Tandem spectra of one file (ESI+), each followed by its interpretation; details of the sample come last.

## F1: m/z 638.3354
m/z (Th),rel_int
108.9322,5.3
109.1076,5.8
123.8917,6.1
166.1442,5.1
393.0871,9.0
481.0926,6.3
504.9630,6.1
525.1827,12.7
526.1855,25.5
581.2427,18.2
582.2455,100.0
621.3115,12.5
Tentative composition C33H54NO7P2+. Another ion of the same compound would help confirm this. Some main peaks are unassigned, so the spectrum may be mixed. RT = 35.2 min

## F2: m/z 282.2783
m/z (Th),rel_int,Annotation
95.0855,10.9,C7H11+ (loss of C11H25NO)
97.0648,4.5,C6H9O+ (loss of C12H27N)
97.1011,16.5,C7H13+ (loss of C11H23NO)
100.0756,7.0,C5H10NO+ (loss of C13H26)
109.1011,8.6,C8H13+ (loss of C10H23NO)
111.0803,5.6,C7H11O+ (loss of C11H25N)
111.1168,11.5,C8H15+ (loss of C10H21NO)
114.0912,12.2,C6H12NO+ (loss of C12H24)
121.1011,8.4,C9H13+ (loss of C9H23NO)
123.1166,5.3,C9H15+ (loss of C9H21NO)
125.0959,5.4,C8H13O+ (loss of C10H23N)
128.1068,9.1,C7H14NO+ (loss of C11H22)
135.1166,13.5,C10H15+ (loss of C8H21NO)
139.1115,4.9,C9H15O+ (loss of C9H21N)
142.1224,7.2,C8H16NO+ (loss of C10H20)
149.1323,11.9,C11H17+ (loss of C7H19NO)
156.1381,5.4,C9H18NO+ (loss of C9H18)
163.1478,7.9,
177.1635,5.6,
247.2416,38.9,C18H31+ (loss of H2O + NH3)
265.2522,33.4,C18H33O+ (loss of NH3)
282.2787,100.0,C18H36NO+ (precursor)
Tentatively the lipid FA 18:1 amide (C18H35NO, [M+H]+). (p = 0.50). RT = 35.2 min

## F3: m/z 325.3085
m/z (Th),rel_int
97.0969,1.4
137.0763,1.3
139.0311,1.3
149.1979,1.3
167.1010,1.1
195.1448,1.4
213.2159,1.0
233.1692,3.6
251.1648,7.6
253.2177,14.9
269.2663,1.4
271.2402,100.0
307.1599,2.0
Ion formula C21H41O2+; adduct and structure open. A better scan would help confirm this. Some main peaks are unassigned, so the spectrum may be mixed. RT = 35.1 min

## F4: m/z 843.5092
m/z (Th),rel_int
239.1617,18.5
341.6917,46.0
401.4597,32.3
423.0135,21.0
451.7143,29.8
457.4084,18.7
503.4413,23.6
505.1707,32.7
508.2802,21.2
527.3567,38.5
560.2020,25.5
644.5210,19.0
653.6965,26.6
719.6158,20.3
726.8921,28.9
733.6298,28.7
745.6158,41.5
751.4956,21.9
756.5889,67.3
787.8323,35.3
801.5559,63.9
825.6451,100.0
Tentative composition C48H76O10P+. Another ion of the same compound would help confirm this. RT = 35.8 min

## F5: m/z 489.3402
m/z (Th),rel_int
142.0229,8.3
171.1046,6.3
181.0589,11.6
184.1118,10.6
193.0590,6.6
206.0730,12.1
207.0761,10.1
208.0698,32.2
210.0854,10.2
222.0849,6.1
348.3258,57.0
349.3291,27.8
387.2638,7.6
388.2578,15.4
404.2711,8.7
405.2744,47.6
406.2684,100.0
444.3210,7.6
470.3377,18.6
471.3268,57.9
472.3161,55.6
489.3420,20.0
Neutral losses: NH3 to 472.3161. RT = 34.2 min

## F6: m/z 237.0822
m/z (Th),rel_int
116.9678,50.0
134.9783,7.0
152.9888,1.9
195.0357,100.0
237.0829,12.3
Probably not a sample metabolite as such: calcium adduct ion, CaC8H21O3S+. (p = 0.93). RT = 34.9 min

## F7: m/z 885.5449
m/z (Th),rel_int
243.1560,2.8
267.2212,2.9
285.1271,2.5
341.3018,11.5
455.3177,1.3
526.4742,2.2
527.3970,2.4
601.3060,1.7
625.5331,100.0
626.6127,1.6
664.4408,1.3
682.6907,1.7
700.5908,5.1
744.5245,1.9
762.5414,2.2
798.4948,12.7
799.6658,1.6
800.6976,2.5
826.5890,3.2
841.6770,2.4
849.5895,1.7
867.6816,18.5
C47H82O13P+; most likely C47H81O13P as [M+H]+. No structure assigned. Likely class: Glycerophospholipids. A better scan would help confirm this. (p = 0.92). RT = 34.2 min

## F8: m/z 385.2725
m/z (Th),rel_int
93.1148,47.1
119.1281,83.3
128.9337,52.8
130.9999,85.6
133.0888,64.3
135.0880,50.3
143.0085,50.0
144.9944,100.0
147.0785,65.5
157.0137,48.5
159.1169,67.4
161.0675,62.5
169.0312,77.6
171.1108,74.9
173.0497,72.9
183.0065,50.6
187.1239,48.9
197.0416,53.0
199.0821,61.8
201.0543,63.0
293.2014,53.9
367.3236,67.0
Ion formula C25H37O3+; adduct and structure open. A better scan would help confirm this. Some main peaks are unassigned, so the spectrum may be mixed. RT = 34.4 min

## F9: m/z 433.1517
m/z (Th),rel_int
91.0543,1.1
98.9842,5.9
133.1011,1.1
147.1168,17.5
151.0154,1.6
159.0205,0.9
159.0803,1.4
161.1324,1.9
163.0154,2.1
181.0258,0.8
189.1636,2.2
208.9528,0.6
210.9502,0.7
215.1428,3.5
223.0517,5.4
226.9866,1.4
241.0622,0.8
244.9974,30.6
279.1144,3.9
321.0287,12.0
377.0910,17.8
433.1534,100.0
Neutral losses: C4H8 to 377.0910. By mass alone: 161.1324 C12H17+, 147.1168 C11H15+. Ranked ion formulas (unconfirmed): C19H31O7P2+ (score 0.26, explains 98%). RT = 35.7 min

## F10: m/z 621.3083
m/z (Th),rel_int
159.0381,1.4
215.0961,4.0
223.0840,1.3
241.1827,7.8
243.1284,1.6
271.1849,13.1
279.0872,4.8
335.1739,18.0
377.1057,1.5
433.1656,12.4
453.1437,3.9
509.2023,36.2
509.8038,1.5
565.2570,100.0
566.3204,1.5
Ion formula C33H51O7P2+; adduct and structure open. A better scan would help confirm this. Some main peaks are unassigned, so the spectrum may be mixed. RT = 35.2 min

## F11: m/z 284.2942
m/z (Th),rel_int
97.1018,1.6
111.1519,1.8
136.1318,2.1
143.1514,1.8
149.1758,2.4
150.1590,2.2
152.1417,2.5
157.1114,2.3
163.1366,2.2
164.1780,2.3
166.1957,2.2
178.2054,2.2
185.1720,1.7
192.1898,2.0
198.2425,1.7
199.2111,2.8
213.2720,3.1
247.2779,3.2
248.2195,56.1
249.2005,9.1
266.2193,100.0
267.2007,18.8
Tentative composition C18H38NO+. Some main peaks are unassigned, so the spectrum may be mixed. RT = 36.1 min

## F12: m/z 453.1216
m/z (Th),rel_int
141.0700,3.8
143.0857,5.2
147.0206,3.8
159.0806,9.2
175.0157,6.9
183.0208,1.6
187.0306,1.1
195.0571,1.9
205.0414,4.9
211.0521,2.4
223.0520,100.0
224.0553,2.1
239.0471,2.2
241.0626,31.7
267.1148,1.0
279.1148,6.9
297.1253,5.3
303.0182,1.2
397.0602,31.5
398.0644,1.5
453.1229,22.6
Neutral losses: C4H8 to 397.0602. By mass alone: 143.0857 C11H11+. Ranked ion formulas (unconfirmed): C20H26N2O6PS+ (score 0.13, explains 98%). RT = 35.7 min

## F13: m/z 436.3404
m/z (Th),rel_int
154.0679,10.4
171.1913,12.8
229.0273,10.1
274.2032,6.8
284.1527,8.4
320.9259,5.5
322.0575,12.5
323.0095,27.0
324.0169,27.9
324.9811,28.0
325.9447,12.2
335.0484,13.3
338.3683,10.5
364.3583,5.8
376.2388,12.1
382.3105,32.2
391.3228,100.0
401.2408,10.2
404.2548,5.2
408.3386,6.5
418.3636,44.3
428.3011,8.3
Tentative composition C26H46NO4+. Some main peaks are unassigned, so the spectrum may be mixed. RT = 36.1 min

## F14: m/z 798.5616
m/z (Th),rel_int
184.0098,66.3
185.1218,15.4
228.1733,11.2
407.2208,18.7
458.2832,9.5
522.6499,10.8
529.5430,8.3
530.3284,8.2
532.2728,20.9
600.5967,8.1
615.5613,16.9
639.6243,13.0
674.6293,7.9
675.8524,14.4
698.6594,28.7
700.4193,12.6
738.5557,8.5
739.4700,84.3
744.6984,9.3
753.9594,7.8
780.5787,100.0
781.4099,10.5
Tentative composition C44H81NO9P+. A better scan would help confirm this. RT = 35.4 min

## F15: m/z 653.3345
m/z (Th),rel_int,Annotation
117.0098,49.0,
147.0202,11.2,C5H8O3P+
159.0202,4.6,C6H8O3P+
165.0308,5.3,C5H10O4P+
189.0308,18.6,C7H10O4P+
211.0513,10.4,C10H12O3P+
241.0620,19.6,C11H14O4P+
245.0932,41.2,C11H18O4P+
259.0125,8.0,C6H13O7P2+
267.1139,4.8,C14H20O3P+
297.1245,7.8,C15H22O4P+
323.1766,22.4,C18H28O3P+
335.0437,6.5,C12H17O7P2+
353.1871,63.6,C19H30O4P+
361.0956,14.9,C15H23O6P2+
369.1815,6.4,C19H30O5P+
383.1974,34.2,C20H32O5P+
391.1062,56.3,C16H25O7P2+
401.2078,17.3,
417.1585,22.1,C19H31O6P2+
447.1690,100.0,C20H33O7P2+
653.3355,44.9,C34H55O8P2+ (precursor)
Tentative composition C34H55O8P2+. (p = 0.57). RT = 34.5 min

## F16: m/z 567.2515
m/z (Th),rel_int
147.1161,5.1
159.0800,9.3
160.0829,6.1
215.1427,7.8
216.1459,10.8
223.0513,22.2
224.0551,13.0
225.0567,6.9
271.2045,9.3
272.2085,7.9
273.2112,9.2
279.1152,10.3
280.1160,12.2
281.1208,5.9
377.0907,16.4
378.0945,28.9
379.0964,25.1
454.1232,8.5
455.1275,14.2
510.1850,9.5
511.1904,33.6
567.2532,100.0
Neutral losses: C4H8 to 511.1904. By mass alone: 147.1161 C11H15+. RT = 35.5 min

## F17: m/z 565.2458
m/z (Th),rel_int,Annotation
121.1011,2.6,
147.1166,4.0,
159.0803,14.9,C11H11O+
175.0151,5.8,C6H8O4P+
193.0411,8.0,
197.1324,3.8,
205.0414,3.4,
213.1635,7.8,C16H21+
215.1427,35.8,C15H19O+
223.0515,100.0,C11H12O3P+
241.0618,12.9,C11H14O4P+
243.1740,6.7,C17H23O+
271.2052,39.6,C19H27O+
279.1141,68.6,C15H20O3P+
297.1243,12.6,C15H22O4P+
321.0277,3.1,
335.1764,14.4,C19H28O3P+
377.0905,16.8,C15H23O7P2+ (loss of C14H20)
397.0594,17.9,C17H19O7P2+ (loss of C12H24)
453.1218,63.9,C21H27O7P2+ (loss of C8H16)
509.1848,80.3,C25H35O7P2+ (loss of C4H8)
565.2472,27.6,C29H43O7P2+ (precursor)
Tentative composition C29H43O7P2+. (p = 0.58). RT = 35.3 min

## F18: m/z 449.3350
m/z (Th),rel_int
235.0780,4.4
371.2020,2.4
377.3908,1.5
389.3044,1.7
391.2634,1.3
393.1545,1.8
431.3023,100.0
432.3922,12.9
Ranked ion formulas (unconfirmed): C26H45N2O4+ (score 0.11, explains 51%). RT = 34.8 min

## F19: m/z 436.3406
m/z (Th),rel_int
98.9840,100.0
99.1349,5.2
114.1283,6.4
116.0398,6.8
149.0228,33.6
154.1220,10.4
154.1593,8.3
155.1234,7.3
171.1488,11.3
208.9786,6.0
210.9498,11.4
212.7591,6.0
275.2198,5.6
By mass alone: 171.1488 C9H19N2O+, 154.1593 C10H20N+, 114.1283 C7H16N+. RT = 34.5 min

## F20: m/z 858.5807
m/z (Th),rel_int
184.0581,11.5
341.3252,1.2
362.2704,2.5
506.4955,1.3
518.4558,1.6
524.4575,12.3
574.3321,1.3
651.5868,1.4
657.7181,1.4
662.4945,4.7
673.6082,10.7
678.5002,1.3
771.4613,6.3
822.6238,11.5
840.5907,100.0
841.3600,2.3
Tentative composition C46H85NO11P+. A better scan would help confirm this. Some main peaks are unassigned, so the spectrum may be mixed. RT = 34.6 min

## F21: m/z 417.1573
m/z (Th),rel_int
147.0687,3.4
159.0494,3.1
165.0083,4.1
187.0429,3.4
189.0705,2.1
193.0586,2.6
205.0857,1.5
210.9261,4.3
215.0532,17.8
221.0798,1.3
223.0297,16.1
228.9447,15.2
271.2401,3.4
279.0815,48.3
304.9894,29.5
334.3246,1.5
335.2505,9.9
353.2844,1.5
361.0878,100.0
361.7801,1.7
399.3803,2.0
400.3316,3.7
Tentative composition C19H31O6P2+. A better scan would help confirm this. Some main peaks are unassigned, so the spectrum may be mixed. RT = 36.1 min

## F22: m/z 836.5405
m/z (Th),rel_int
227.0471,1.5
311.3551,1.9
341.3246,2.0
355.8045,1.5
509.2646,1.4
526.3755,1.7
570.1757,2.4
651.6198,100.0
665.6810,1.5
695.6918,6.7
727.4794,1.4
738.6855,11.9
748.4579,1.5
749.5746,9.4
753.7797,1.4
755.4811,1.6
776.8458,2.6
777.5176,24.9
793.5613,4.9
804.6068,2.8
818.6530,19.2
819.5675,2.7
Ion formula C46H79NO10P+; adduct and structure open. A better scan would help confirm this. Some main peaks are unassigned, so the spectrum may be mixed. RT = 34.8 min

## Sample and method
Organism: Mus musculus
Mass spectrometer: LTQ Orbitrap Velos
Study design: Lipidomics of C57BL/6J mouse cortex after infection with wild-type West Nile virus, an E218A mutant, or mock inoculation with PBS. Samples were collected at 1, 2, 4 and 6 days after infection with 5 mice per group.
Sample metadata: material: brain cortex; method: LC-MS/MS lipidomics, positive mode, C18 150 mm; strain: C57BL/6J; time: 2 days; extract: MPLEx chloroform/methanol, lipid phase; treatment: wild-type West Nile virus
Project: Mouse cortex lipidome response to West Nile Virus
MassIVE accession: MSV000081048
